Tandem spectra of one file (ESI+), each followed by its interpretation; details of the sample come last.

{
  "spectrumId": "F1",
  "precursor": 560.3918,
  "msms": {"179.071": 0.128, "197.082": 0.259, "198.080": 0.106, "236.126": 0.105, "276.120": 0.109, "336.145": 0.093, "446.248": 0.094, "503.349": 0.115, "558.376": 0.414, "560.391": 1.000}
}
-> No formula scored well. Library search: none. Retention 10.8 min.

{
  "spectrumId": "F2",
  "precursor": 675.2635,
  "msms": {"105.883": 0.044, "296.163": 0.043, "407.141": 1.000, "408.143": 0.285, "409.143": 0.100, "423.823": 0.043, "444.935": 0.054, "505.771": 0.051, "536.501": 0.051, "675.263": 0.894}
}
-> Formula candidates: C27H48O17P+ 0.14. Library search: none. Retention 10.5 min.

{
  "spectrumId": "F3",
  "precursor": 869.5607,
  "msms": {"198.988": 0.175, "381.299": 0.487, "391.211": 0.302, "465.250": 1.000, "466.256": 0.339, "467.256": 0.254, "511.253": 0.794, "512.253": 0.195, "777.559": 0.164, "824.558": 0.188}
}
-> No formula scored well. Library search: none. Retention 10.2 min.

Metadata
MS platform: maXis
Method: C18 reversed-phase UPLC, maXis Q-TOF, positive ESI
Time: month 3 (visit 3)
Clinical group: chronic periodontitis
Title: Periodontitis
Keywords: periodontitis
